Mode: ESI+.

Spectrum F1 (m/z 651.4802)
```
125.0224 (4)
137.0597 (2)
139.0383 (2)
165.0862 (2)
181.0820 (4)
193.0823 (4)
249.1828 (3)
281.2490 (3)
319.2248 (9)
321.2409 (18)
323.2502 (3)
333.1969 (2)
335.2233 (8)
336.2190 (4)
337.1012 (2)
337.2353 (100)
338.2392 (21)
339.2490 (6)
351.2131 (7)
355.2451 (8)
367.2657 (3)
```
Tentative composition C36H68NaO8+. Elutes at 8.6 min.
Assigned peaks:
  319.2248 C18H32NaO3+
  335.2233 C20H31O4+
  339.2490 C18H36NaO4+

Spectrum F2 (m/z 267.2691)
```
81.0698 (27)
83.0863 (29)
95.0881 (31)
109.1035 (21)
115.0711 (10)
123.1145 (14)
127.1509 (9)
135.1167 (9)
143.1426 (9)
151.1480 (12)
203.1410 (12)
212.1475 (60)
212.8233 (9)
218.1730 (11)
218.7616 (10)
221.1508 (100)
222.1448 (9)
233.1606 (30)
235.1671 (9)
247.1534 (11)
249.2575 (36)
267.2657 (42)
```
Tentative composition C18H35O+. Much of the strong signal is not assigned to this ion. Elutes at 8.6 min.

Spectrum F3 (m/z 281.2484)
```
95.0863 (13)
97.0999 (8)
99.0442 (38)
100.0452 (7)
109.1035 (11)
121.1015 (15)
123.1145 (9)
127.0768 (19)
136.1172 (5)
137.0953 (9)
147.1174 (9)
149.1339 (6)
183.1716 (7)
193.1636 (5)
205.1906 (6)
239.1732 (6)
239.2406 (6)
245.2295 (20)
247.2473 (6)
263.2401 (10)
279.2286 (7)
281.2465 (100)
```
Ion formula C18H33O2+; adduct and structure open. Elutes at 8.6 min.

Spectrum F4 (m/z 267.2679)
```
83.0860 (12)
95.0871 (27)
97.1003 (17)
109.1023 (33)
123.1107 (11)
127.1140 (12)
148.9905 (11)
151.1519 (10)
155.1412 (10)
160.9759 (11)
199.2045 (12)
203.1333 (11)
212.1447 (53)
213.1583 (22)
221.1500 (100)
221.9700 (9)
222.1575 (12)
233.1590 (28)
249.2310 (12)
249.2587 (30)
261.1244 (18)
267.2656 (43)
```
Tentative composition C18H35O+. Much of the strong signal is not assigned to this ion. Elutes at 8.5 min.

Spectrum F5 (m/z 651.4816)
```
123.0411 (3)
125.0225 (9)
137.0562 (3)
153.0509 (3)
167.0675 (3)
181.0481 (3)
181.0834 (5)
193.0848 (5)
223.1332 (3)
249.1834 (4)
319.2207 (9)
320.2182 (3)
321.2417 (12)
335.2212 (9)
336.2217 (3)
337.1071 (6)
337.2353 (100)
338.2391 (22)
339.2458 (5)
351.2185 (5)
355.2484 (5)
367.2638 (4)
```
Tentative composition C36H68NaO8+. Elutes at 8.6 min.
Assigned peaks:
  125.0225 C6H5O3+
  181.0834 C8H14NaO3+
  351.2185 C20H31O5+

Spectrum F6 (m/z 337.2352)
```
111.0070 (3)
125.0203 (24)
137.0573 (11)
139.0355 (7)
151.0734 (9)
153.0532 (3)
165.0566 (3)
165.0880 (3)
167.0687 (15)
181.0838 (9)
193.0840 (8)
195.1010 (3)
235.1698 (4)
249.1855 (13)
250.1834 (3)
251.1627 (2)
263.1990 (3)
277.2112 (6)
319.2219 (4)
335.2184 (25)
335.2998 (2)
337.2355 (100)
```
Tentative composition C18H34NaO4+. Elutes at 8.6 min.
Assigned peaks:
  125.0203 C4H6NaO3+
  137.0573 C6H10NaO2+
  151.0734 C7H12NaO2+
  153.0532 C6H10NaO3+
  165.0880 C8H14NaO2+
  167.0687 C7H12NaO3+
  181.0838 C8H14NaO3+
  193.0840 C9H14NaO3+
  195.1010 C9H16NaO3+
  235.1698 C15H23O2+
  249.1855 C16H25O2+ (C2H9NaO2 lost)
  337.2355 precursor

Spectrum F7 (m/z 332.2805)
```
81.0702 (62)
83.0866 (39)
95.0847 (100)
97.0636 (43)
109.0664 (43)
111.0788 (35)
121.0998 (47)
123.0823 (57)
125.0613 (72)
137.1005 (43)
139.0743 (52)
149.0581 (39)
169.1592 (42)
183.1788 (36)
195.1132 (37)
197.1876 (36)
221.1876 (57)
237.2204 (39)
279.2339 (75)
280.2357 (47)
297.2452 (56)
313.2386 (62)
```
Tentative composition C18H38NO4+. This spectrum alone may not be enough to confirm it. Elutes at 8.7 min.

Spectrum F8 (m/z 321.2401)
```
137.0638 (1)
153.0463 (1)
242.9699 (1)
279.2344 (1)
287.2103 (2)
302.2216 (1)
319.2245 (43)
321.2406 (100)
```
Ranked ion formulas (unconfirmed): C15H33N2O5+ (score 0.09, explains 45%). Elutes at 8.6 min.

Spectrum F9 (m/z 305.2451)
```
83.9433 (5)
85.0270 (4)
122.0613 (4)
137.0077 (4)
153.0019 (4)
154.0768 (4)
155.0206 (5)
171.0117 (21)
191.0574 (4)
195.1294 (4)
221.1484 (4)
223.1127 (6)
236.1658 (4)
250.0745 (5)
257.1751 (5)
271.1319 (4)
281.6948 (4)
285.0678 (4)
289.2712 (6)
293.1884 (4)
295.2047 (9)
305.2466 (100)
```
Tentative composition C18H34NaO2+. Another ion of the same compound would help confirm this. Elutes at 8.5 min.

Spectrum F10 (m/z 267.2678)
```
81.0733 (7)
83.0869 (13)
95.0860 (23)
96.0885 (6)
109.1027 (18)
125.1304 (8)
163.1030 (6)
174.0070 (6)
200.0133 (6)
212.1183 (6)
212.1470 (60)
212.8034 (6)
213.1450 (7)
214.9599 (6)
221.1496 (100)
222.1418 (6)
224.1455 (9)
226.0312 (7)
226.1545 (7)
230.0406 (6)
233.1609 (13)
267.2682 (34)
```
Tentative composition C18H35O+. A better scan would help confirm this. Much of the strong signal is not assigned to this ion. Elutes at 8.5 min.

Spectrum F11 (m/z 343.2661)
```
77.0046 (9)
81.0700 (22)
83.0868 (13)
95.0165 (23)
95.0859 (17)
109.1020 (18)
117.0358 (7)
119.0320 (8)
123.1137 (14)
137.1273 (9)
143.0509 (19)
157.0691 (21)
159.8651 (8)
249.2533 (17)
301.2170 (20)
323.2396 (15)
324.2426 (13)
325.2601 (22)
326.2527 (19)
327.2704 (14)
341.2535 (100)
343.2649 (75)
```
Small ions: 109.1020 C8H13+, 95.0859 C7H11+, 83.0868 C6H11+, 81.0700 C6H9+. Elutes at 8.6 min.

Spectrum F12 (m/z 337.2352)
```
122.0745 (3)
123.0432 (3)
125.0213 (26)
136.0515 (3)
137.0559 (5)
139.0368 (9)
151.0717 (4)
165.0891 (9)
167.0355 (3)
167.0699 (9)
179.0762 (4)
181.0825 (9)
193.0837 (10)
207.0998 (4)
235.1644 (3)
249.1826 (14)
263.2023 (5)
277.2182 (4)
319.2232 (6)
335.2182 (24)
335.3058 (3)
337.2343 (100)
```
Neutral losses: H2O to 319.2232. Ranked ion formulas (unconfirmed): C18H34NaO4+ (score 0.17, explains 78%). Elutes at 8.6 min.

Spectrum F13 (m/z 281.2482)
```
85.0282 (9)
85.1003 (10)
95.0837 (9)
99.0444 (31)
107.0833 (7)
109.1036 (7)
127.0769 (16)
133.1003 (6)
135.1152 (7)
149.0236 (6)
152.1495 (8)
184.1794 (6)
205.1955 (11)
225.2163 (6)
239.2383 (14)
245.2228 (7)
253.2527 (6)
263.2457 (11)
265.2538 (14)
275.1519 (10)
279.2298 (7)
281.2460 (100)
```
Ion formula C18H33O2+; adduct and structure open. Elutes at 8.6 min.

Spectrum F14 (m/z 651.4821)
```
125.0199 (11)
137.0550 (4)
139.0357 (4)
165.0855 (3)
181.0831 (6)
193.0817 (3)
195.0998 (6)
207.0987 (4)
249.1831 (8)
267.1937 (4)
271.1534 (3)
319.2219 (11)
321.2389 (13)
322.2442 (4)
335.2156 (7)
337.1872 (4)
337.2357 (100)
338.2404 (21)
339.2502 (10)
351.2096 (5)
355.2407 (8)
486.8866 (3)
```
Tentative composition C36H68NaO8+. Elutes at 8.5 min.
Assigned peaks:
  125.0199 C4H6NaO3+
  181.0831 C8H14NaO3+
  195.0998 C9H16NaO3+
  249.1831 C14H26NaO2+
  321.2389 C18H34NaO3+
  337.1872 C15H29O8+
  339.2502 C18H36NaO4+

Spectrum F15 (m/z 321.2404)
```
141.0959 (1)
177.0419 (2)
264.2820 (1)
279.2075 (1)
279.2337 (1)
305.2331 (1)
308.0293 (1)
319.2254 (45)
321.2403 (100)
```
Ranked ion formulas (unconfirmed): C20H33O3+ (score 0.18, explains 36%). Elutes at 8.6 min.

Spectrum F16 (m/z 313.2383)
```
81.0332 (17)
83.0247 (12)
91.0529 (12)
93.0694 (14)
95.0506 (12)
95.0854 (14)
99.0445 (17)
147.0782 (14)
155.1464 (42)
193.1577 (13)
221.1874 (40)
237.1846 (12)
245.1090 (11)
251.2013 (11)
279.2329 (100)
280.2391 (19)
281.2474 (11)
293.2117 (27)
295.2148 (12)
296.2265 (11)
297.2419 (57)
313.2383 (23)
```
Tentative composition C18H33O4+. Elutes at 8.6 min.

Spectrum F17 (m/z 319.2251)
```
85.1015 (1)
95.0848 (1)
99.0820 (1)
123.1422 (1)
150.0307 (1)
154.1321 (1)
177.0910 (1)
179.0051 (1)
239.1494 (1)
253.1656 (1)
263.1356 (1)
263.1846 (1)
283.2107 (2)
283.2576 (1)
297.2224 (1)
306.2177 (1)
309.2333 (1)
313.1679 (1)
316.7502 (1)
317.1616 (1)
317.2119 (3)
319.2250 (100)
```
Ion formula C18H32NaO3+; adduct and structure open. Another ion of the same compound would help confirm this. Elutes at 8.5 min.

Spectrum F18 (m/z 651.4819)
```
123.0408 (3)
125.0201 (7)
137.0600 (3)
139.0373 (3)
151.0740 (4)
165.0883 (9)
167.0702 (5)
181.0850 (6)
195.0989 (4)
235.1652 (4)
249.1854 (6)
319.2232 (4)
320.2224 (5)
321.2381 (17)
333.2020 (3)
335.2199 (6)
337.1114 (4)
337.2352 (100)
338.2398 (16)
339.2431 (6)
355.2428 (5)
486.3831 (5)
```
Tentative composition C36H68NaO8+. Elutes at 8.5 min.
Assigned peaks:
  125.0201 C4H6NaO3+
  165.0883 C8H14NaO2+
  167.0702 C9H11O3+
  249.1854 C16H25O2+
  319.2232 C18H32NaO3+
  321.2381 C18H34NaO3+
  337.2352 C18H34NaO4+

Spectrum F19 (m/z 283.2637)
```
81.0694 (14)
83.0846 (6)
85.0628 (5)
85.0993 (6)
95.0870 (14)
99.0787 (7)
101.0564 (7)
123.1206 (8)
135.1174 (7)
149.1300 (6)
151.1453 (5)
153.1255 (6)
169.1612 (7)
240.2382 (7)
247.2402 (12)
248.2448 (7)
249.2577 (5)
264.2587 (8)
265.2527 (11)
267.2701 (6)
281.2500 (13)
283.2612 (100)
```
Ion formula C18H35O2+; adduct and structure open. Elutes at 8.7 min.

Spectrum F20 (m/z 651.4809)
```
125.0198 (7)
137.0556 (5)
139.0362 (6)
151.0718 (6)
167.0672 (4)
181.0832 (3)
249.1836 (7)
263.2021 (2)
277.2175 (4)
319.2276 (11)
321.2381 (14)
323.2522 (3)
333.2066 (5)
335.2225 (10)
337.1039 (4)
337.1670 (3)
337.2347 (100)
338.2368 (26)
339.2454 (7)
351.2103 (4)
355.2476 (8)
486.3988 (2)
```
Tentative composition C36H68NaO8+. Elutes at 8.7 min.
Assigned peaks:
  139.0362 C5H8NaO3+
  167.0672 C7H12NaO3+
  319.2276 C20H31O3+
  321.2381 C18H34NaO3+
  337.2347 C18H34NaO4+

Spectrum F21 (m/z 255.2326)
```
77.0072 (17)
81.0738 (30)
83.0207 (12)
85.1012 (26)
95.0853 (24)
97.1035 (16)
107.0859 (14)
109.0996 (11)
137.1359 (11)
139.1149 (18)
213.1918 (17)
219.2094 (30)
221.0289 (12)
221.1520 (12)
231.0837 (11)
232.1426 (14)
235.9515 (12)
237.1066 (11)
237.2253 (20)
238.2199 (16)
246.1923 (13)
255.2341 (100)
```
Tentative composition C16H31O2+. Much of the strong signal is not assigned to this ion. Elutes at 8.7 min.

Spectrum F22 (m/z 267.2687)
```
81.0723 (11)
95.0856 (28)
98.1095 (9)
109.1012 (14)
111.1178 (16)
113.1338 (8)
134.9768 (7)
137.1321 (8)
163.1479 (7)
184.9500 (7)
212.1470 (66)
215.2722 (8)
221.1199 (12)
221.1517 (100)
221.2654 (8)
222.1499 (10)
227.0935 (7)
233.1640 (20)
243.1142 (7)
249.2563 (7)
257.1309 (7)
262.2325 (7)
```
Tentative composition C18H35O+. Much of the strong signal is not assigned to this ion. Elutes at 8.6 min.

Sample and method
Acquired on: maXis
Sample: run type: blank
Project: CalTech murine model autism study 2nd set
